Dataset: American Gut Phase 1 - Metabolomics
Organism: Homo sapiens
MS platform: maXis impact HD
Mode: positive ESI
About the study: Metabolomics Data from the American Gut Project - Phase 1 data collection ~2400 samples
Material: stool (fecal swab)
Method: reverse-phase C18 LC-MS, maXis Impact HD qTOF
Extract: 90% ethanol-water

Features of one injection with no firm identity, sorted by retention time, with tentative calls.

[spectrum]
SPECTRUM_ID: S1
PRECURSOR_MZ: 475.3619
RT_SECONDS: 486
473.342 10;
435.340 8;
418.270 5;
415.385 6;
312.293 21;
311.295 100 C20H39O2+;
193.071 6 C7H13O6+;
139.147 10 C10H19+;
137.131 6;
103.069 9;
77.057 10
Call: Ion formula probably C26H51O7+. A better scan would help confirm this. Confidence 0.88.

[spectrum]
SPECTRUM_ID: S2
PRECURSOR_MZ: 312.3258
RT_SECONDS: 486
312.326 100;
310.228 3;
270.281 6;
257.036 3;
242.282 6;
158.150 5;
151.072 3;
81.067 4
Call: Ion formula probably C20H42NO+. A better scan would help confirm this.

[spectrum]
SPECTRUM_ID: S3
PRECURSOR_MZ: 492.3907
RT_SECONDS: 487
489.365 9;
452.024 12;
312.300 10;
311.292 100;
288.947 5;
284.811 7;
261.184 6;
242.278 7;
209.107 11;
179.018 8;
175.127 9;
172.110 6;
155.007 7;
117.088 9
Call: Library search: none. Ranked ion formulas (unconfirmed): C26H54NO7+ (score 0.21, explains 53%).

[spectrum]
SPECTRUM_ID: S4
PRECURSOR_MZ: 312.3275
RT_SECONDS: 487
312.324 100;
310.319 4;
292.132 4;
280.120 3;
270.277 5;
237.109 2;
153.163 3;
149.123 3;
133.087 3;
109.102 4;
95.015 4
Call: Ion formula probably C20H42NO+. A better scan would help confirm this.

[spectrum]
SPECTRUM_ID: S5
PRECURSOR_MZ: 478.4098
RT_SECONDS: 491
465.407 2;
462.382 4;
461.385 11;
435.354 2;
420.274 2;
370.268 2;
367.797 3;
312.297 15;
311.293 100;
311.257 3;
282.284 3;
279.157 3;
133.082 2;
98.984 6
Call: Ion formula C26H56NO6+; adduct and structure open. Some main peaks are unassigned, so the spectrum may be mixed.

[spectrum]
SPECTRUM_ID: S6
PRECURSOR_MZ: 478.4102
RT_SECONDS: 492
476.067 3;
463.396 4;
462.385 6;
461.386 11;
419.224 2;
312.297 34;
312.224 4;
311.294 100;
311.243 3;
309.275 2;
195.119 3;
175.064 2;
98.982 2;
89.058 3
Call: Ion formula C26H56NO6+; adduct and structure open. Some main peaks are unassigned, so the spectrum may be mixed.

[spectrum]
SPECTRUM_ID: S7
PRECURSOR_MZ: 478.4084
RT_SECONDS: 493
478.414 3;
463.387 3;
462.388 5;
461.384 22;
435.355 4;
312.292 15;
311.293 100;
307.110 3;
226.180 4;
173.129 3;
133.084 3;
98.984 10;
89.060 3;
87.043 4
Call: Ion formula C26H56NO6+; adduct and structure open. Some main peaks are unassigned, so the spectrum may be mixed.

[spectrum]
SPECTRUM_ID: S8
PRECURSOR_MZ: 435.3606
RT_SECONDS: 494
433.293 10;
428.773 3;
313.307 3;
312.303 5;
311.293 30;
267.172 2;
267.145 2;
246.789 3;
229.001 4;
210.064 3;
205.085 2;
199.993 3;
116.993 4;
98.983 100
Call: Ion formula C24H52O4P+; adduct and structure open. A better scan would help confirm this.

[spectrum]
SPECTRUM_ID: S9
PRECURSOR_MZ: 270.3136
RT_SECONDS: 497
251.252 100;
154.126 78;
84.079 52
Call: Ion formula probably C18H40N+. A better scan would help confirm this.

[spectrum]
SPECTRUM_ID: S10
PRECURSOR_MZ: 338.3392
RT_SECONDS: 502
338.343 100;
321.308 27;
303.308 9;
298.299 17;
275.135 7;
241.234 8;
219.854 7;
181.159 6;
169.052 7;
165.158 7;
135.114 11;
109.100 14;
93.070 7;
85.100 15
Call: Ion formula C22H44NO+; adduct and structure open. A better scan would help confirm this.

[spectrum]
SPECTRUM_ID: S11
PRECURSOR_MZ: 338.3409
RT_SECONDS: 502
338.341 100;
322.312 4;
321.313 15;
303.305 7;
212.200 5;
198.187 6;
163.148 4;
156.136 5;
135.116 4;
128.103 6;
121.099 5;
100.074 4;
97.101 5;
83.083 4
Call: Tentatively the lipid FA 22:1 amide (C22H43NO, [M+H]+).

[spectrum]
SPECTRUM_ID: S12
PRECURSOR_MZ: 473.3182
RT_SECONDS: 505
473.318 80 C29H46O3P+ (precursor);
471.332 9;
418.255 11;
417.255 69 C25H38O3P+;
362.191 19;
361.719 4;
361.192 100 C21H30O3P+;
308.155 5;
306.130 8;
305.128 44;
269.853 5;
249.068 61;
106.946 6;
98.982 4
Call: Likely formula C29H45O3P ([M+H]+, ion C29H46O3P+). Likely class: Benzene and substituted derivatives. A better scan would help confirm this. Confidence 0.84.
Candidates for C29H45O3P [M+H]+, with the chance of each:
bis(2,4-ditert-butylphenyl) methyl phosphite, COP(Oc1ccc(C(C)(C)C)cc1C(C)(C)C)Oc1ccc(C(C)(C)C)cc1C(C)(C)C 0.24
CC(C)(C)c1ccc(OP(C)(=O)Oc2ccc(C(C)(C)C)cc2C(C)(C)C)c(C(C)(C)C)c1 0.07
Cc1cc(C(C)(C)C)c(OP(O)Oc2ccc(C(C)(C)C)cc2C(C)(C)C)c(C(C)(C)C)c1 0.03
something else 0.66

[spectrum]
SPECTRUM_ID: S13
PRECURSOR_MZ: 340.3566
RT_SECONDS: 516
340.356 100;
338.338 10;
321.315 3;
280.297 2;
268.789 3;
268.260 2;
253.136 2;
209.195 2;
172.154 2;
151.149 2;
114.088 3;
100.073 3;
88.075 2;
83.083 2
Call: Ion formula C22H46NO+; adduct and structure open. A better scan would help confirm this.

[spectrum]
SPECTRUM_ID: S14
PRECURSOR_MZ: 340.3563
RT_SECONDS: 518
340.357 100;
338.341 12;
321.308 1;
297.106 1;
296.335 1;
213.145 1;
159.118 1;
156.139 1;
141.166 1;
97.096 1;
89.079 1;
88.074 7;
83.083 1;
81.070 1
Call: Ion formula probably C22H46NO+. A better scan would help confirm this.

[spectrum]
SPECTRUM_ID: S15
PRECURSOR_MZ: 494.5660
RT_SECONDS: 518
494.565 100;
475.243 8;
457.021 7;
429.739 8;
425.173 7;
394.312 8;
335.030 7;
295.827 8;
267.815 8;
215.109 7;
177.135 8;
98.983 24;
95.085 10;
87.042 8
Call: Ion formula probably C34H72N+. A better scan would help confirm this.

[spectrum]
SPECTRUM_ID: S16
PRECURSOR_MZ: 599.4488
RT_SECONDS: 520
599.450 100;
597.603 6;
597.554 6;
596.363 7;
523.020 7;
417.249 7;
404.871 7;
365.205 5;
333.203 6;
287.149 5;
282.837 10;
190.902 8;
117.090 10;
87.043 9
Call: Ion formula probably C32H64NaO8+. Another ion of the same compound would help confirm this.

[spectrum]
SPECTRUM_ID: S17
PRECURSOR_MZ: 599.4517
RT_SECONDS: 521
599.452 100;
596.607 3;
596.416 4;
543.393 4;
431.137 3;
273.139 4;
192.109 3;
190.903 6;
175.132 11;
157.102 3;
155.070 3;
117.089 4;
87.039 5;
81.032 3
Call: Ion formula probably C32H64NaO8+. Another ion of the same compound would help confirm this.

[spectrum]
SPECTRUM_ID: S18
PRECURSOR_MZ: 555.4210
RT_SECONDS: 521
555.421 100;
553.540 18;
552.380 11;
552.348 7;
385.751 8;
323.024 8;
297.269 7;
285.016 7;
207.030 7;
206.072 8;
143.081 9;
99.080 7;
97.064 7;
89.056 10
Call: Ion formula probably C30H60NaO7+. A better scan would help confirm this.

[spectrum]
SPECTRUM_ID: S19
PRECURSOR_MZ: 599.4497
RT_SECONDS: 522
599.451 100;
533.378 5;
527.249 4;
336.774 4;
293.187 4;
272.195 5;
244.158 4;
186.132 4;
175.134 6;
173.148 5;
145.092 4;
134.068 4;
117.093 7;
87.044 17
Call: Ion formula probably C32H64NaO8+. Another ion of the same compound would help confirm this.

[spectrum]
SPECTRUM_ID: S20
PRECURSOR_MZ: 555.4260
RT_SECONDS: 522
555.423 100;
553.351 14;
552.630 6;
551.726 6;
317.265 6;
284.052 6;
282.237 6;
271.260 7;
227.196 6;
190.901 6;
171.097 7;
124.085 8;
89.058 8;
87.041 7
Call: Ion formula probably C30H60NaO7+. A better scan would help confirm this.

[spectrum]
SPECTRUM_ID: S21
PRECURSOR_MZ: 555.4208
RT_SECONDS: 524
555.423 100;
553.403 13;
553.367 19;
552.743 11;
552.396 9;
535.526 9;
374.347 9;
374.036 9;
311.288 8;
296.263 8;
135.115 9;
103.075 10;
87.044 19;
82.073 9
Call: Ion formula C30H60NaO7+; adduct and structure open. A better scan would help confirm this.

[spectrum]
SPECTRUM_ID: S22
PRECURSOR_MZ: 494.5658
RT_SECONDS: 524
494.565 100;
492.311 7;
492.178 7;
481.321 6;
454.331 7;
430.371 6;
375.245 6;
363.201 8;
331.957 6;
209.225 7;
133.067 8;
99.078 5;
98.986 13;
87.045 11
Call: Ion formula probably C34H72N+.

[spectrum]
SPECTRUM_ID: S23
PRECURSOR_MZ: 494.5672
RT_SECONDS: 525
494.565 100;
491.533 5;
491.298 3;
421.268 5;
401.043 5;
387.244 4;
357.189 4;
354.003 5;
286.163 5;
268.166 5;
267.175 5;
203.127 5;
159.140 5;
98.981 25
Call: Ion formula probably C34H72N+. A better scan would help confirm this.

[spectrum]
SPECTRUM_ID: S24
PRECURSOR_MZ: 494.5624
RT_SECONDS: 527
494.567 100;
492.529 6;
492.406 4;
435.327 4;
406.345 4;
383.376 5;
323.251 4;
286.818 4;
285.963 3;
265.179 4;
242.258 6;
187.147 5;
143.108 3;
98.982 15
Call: Ion formula probably C34H72N+. A better scan would help confirm this.

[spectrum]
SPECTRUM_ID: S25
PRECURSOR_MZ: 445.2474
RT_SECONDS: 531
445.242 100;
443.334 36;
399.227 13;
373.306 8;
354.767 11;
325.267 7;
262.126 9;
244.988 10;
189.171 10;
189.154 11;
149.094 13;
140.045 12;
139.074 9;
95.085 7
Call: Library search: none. Formula: undetermined. Small ions: 140.045 C5H6N3O2+, 95.085 C7H11+.

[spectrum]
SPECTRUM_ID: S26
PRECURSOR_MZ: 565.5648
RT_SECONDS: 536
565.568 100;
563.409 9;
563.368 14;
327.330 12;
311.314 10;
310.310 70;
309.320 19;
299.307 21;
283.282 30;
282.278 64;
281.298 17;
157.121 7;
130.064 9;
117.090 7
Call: Ion formula probably C36H73N2O2+.

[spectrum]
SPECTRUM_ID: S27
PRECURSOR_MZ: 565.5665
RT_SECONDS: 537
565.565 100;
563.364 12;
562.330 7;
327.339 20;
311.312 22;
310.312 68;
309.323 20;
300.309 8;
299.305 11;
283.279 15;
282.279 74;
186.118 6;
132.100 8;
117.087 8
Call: Ion formula C36H73N2O2+; adduct and structure open. A better scan would help confirm this.

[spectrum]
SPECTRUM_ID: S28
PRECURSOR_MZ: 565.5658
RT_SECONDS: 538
565.566 95 C36H73N2O2+ (precursor);
327.339 31;
311.314 27;
310.309 87 C20H40NO+;
309.320 12;
300.297 5;
299.305 16 C18H39N2O+;
283.280 14;
282.279 100 C18H36NO+;
281.295 15 C18H37N2+;
273.205 6;
273.182 5;
117.092 6 C6H13O2+;
81.031 6
Call: Likely N-[2-(hexadecanoylamino)ethyl]octadecanamide, CCCCCCCCCCCCCCCCCC(=O)NCCNC(=O)CCCCCCCCCCCCCCC or a close isomer (C36H72N2O2, [M+H]+). Likely class: Fatty Acyls. A better scan would help confirm this. Confidence 0.74.
Candidates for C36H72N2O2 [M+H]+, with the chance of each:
N-[2-(hexadecanoylamino)ethyl]octadecanamide, CCCCCCCCCCCCCCCCCC(=O)NCCNC(=O)CCCCCCCCCCCCCCC 0.74
something else 0.26

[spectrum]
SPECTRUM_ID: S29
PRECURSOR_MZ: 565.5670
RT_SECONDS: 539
565.565 100 C36H73N2O2+ (precursor);
563.368 3;
328.340 7;
327.332 13;
311.313 16;
310.309 65 C20H40NO+;
309.325 16 C20H41N2+;
300.311 4;
299.307 16 C18H39N2O+;
283.281 8;
282.278 81 C18H36NO+;
281.294 13 C18H37N2+;
186.132 3;
81.028 3
Call: Likely N-[2-(hexadecanoylamino)ethyl]octadecanamide, CCCCCCCCCCCCCCCCCC(=O)NCCNC(=O)CCCCCCCCCCCCCCC or a close isomer (C36H72N2O2, [M+H]+). Confidence 0.72.
Candidates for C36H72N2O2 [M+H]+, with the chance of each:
N-[2-(hexadecanoylamino)ethyl]octadecanamide, CCCCCCCCCCCCCCCCCC(=O)NCCNC(=O)CCCCCCCCCCCCCCC 0.72
something else 0.28
